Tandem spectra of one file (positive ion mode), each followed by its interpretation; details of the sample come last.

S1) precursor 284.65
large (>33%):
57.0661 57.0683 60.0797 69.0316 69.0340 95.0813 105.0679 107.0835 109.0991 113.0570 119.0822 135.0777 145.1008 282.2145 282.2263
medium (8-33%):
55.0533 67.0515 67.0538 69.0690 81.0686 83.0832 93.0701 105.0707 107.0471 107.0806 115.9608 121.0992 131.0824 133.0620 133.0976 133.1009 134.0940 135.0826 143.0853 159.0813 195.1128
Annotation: By mass alone: 69.0340 C4H5O+. Retention 28.5 min.

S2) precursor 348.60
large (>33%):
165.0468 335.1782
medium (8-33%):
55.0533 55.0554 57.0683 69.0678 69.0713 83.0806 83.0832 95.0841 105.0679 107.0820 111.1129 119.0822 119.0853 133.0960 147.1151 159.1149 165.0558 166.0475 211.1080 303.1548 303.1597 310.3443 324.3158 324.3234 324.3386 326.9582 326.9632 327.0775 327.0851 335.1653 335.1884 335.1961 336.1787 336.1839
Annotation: By mass alone: 119.0853 C9H11+, 107.0820 C3H11N2O2+. Retention 28.5 min.

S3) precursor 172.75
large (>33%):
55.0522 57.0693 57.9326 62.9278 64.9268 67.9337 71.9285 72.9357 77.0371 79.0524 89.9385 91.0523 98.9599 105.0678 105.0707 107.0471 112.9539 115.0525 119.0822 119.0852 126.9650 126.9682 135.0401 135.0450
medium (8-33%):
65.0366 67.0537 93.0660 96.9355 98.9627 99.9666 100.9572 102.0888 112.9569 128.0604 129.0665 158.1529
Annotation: No annotation. Retention 28.5 min.

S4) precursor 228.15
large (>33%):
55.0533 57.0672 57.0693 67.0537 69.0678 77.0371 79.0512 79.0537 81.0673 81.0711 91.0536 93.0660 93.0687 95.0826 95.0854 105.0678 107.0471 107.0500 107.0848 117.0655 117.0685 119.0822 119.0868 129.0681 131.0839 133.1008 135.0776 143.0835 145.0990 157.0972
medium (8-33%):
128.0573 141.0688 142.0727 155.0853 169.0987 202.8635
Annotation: By mass alone: 155.0853 C12H11+, 95.0854 C7H11+. Retention 28.5 min.

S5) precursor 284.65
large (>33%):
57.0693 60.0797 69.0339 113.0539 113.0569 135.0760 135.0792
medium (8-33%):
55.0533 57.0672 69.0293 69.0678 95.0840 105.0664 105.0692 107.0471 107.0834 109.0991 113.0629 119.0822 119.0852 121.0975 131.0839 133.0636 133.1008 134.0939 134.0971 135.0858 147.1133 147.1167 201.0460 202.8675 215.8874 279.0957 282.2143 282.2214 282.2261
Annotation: By mass alone: 69.0339 C4H5O+. Retention 28.5 min.

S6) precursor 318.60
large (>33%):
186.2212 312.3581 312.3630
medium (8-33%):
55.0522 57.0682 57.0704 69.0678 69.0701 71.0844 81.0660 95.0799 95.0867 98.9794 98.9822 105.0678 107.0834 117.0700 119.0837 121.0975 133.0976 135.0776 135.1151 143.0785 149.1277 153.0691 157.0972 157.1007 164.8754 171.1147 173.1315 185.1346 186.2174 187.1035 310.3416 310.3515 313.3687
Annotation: By mass alone: 117.0700 C9H9+, 69.0701 C5H9+, 57.0704 C4H9+. Retention 28.5 min.

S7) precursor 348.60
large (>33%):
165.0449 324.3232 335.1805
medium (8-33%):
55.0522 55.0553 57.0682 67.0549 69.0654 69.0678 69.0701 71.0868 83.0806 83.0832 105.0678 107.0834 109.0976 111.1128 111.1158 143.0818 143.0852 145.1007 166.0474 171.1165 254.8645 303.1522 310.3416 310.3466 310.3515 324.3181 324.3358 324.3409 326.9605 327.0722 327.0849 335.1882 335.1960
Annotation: By mass alone: 143.0852 C11H11+, 143.0818 C6H11N2O2+, 69.0701 C5H9+. Retention 28.5 min.

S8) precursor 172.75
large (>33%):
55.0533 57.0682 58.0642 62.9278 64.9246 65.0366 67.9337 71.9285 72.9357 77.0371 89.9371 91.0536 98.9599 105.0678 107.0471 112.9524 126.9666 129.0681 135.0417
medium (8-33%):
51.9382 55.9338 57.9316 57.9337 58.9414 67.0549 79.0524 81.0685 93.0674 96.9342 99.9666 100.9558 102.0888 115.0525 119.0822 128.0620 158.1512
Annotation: Not annotated. Retention 28.5 min.

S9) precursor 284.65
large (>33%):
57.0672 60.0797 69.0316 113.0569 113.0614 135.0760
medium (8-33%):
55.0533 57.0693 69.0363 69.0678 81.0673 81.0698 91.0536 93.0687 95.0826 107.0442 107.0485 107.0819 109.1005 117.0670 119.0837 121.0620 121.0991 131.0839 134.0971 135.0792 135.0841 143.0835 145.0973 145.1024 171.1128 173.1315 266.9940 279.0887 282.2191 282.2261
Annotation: By mass alone: 81.0698 C6H9+. Retention 28.5 min.

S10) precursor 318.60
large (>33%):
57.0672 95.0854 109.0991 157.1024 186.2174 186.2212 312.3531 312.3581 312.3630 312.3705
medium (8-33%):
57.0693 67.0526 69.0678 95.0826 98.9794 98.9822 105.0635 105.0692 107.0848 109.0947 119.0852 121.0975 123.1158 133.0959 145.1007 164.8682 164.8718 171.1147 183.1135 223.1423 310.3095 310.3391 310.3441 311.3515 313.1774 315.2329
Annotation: By mass alone: 95.0854 C7H11+. Retention 28.5 min.

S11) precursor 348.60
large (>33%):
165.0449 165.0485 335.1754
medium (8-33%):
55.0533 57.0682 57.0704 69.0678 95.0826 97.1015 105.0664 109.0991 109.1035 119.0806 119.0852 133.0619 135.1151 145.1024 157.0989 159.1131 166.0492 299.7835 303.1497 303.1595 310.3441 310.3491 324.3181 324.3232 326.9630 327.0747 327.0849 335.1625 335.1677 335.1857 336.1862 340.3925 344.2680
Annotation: By mass alone: 119.0852 C9H11+, 105.0664 C3H9N2O2+, 97.1015 C7H13+, 57.0704 C4H9+. Retention 28.5 min.

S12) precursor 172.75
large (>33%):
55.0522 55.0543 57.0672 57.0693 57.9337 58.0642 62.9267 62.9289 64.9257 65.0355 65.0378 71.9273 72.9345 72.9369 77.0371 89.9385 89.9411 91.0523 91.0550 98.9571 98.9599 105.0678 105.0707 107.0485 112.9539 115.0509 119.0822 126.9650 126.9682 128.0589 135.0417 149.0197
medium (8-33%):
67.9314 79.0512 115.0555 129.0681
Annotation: Not annotated. Retention 28.5 min.

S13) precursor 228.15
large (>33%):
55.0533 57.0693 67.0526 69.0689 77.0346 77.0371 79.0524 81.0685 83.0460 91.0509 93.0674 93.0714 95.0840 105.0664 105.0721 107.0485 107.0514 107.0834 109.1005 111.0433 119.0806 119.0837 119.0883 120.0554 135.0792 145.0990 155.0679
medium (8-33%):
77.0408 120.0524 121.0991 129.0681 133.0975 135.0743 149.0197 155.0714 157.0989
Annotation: By mass alone: 120.0554 C6H6N3+. Retention 28.5 min.

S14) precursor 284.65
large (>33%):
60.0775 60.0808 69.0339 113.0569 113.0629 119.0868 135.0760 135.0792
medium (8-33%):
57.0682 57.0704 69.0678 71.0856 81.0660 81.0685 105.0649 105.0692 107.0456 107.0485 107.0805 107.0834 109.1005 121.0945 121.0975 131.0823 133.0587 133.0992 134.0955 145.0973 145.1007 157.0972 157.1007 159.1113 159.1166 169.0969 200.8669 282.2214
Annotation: By mass alone: 71.0856 C5H11+, 69.0339 C4H5O+, 60.0808 C3H10N+, 57.0704 C4H9+. Retention 28.5 min.

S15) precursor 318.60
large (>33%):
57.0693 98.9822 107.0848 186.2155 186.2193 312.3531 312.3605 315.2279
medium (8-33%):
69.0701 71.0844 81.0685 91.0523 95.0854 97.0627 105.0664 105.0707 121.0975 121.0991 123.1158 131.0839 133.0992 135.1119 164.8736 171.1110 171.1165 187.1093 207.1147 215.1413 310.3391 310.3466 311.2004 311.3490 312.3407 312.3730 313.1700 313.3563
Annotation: By mass alone: 105.0664 C3H9N2O2+, 95.0854 C7H11+, 69.0701 C5H9+. Retention 28.5 min.

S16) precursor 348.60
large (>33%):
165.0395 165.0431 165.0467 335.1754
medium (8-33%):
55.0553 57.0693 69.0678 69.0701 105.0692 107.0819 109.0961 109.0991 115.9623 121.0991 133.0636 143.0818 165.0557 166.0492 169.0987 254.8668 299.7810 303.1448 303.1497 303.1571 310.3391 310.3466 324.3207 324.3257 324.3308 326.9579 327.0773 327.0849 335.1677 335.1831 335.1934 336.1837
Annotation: By mass alone: 143.0818 C6H11N2O2+, 107.0819 C3H11N2O2+, 69.0701 C5H9+. Retention 28.5 min.

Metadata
Source given for the study: Water
Study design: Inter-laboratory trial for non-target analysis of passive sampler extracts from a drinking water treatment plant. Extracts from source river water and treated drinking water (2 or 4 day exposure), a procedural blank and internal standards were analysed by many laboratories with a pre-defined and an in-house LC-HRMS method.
Method: in-house method, reversed-phase LC-HRMS
Material: drinking water passive sampler extract
Tags: Network
Repository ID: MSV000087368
